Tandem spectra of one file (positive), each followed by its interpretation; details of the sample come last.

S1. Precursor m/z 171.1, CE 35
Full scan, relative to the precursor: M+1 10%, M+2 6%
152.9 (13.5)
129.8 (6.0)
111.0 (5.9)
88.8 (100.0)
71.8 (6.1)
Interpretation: Ion formula probably C9H19N2O+. This spectrum alone may not be enough to confirm it. Eluted at 31.3 min.

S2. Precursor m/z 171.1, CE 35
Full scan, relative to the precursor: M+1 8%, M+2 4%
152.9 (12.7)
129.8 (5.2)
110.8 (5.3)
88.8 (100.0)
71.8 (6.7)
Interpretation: Ion formula probably C9H19N2O+. This spectrum alone may not be enough to confirm it. Eluted at 31.3 min.

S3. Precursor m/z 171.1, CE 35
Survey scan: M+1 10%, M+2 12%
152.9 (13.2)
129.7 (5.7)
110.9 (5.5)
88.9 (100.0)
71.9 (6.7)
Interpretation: Ion formula probably C9H19N2O+. This spectrum alone may not be enough to confirm it. Eluted at 31.0 min.

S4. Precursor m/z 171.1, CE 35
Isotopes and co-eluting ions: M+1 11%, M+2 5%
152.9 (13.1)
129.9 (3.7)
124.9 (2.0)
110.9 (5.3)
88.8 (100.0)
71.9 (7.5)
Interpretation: Ion formula probably C9H19N2O+. This spectrum alone may not be enough to confirm it. Eluted at 31.0 min.

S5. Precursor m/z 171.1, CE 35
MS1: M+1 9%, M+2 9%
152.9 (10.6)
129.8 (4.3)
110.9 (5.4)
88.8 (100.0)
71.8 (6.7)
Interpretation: Ion formula probably C9H19N2O+. This spectrum alone may not be enough to confirm it. Eluted at 31.2 min.

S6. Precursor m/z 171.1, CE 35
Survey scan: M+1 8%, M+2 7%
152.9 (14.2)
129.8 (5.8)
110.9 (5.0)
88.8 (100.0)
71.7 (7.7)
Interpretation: Ion formula probably C9H19N2O+. This spectrum alone may not be enough to confirm it. Eluted at 31.4 min.

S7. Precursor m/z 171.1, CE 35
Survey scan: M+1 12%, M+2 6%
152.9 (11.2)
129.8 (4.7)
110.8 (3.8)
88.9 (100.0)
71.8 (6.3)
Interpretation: Ion formula probably C9H19N2O+. This spectrum alone may not be enough to confirm it. Eluted at 31.1 min.

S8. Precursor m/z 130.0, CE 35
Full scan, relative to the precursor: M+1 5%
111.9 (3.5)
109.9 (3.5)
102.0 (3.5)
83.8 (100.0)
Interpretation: Ion formula probably C5H8NO3+. This spectrum alone may not be enough to confirm it. Eluted at 31.0 min.

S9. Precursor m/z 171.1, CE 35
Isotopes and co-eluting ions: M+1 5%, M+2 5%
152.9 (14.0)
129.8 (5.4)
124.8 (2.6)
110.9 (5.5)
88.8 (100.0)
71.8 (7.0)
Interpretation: Ion formula probably C9H19N2O+. This spectrum alone may not be enough to confirm it. Eluted at 31.0 min.

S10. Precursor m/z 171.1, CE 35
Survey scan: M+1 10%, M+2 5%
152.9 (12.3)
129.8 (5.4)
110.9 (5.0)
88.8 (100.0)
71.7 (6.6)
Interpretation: Ion formula probably C9H19N2O+. This spectrum alone may not be enough to confirm it. Eluted at 31.2 min.

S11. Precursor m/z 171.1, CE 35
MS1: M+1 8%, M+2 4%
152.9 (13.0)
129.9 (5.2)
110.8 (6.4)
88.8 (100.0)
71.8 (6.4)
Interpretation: Ion formula probably C9H19N2O+. This spectrum alone may not be enough to confirm it. Eluted at 31.3 min.

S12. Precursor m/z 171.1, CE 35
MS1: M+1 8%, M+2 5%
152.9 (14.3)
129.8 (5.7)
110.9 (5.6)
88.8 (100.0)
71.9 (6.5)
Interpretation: Ion formula probably C9H19N2O+. This spectrum alone may not be enough to confirm it. Eluted at 31.1 min.

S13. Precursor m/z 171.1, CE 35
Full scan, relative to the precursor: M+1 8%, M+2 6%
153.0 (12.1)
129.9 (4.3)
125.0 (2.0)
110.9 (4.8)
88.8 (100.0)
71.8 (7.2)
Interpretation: Ion formula probably C9H19N2O+. This spectrum alone may not be enough to confirm it. Eluted at 31.2 min.

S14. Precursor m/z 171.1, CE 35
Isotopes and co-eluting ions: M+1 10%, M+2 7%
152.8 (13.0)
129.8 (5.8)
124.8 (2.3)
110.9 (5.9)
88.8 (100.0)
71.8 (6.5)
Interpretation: Ion formula probably C9H19N2O+. This spectrum alone may not be enough to confirm it. Eluted at 31.0 min.

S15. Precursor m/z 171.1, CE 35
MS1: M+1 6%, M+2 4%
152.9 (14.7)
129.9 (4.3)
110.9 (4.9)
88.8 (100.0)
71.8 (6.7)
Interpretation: Ion formula probably C9H19N2O+. This spectrum alone may not be enough to confirm it. Eluted at 31.1 min.

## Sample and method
Study organism: Solanum lycopersicum
Mass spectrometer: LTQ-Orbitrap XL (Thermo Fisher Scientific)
Sample metadata: organism: Solanum lycopersicum; tissue: fruit; dev stage: stage 1 fruit; isolate: KTP001
Project: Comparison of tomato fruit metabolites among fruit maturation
